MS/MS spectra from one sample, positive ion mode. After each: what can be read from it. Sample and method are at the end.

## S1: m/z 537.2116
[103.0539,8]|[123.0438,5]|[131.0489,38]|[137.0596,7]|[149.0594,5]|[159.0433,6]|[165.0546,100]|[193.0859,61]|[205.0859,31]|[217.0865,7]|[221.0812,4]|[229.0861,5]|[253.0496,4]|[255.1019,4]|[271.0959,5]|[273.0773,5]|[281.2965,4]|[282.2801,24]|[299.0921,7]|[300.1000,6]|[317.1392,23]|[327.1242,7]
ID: By mass alone: 137.0596 C8H9O2+, 103.0539 C8H7+. It comes off at 13.5 min.

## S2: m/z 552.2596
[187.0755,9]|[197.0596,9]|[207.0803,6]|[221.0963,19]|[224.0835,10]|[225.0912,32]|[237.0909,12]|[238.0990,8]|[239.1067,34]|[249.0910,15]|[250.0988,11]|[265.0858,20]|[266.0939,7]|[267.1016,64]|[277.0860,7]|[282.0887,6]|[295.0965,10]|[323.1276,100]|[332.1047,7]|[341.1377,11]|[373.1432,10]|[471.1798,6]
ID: Ranked ion formulas (unconfirmed): C31H38NO8+, score 0.79. If right, neutral C31H37NO8, [M+H]+. Assuming C31H38NO8+: fragments: 471.1798 C29H27O6+, 373.1432 C24H21O4+, 341.1377 C20H21O5+, 323.1276 C20H19O4+, 295.0965 C18H15O4+, 277.0860 C18H13O3+, 267.1016 C17H15O3+, 265.0858 C17H13O3+, 249.0910 C17H13O2+, 239.1067 C16H15O2+, 237.0909 C16H13O2+, 225.0912 C15H13O2+, 221.0963 C16H13O+, 207.0803 C15H11O+, 197.0596 C13H9O2+, 187.0755 C12H11O2+. It comes off at 13.3 min.

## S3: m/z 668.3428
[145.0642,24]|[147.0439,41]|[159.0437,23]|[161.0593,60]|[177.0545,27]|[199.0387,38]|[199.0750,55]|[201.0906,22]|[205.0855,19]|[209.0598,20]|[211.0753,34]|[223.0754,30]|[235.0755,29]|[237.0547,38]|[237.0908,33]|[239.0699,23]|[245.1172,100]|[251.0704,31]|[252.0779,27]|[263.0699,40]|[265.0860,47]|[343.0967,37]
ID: Ranked ion formulas (unconfirmed): C37H50NO10+, score 0.57. Assuming C37H50NO10+: fragment formulas: 343.0967 C22H15O4+, 265.0860 C17H13O3+, 263.0699 C17H11O3+, 251.0704 C16H11O3+, 245.1172 C15H17O3+, 239.0699 C15H11O3+, 237.0908 C16H13O2+, 237.0547 C15H9O3+, 235.0755 C16H11O2+, 223.0754 C15H11O2+, 211.0753 C14H11O2+, 209.0598 C14H9O2+, 205.0855 C12H13O3+, 201.0906 C13H13O2+, 199.0750 C13H11O2+, 199.0387 C12H7O3+, 177.0545 C10H9O3+, 161.0593 C10H9O2+, 159.0437 C10H7O2+, 147.0439 C9H7O2+, 145.0642 C10H9O+. It comes off at 13.3 min.

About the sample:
Sample origin: Piper
Mass spectrometer: Orbitrap ID-X
Preparation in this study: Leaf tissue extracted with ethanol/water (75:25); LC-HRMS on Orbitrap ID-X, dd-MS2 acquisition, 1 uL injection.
Sample metadata: material: leaf; extract: ethanol/water 75:25; method: LC-HRMS Orbitrap ID-X, dd-MS2, 1 uL injection
Project: Piper Plants LC-HRMS Screening
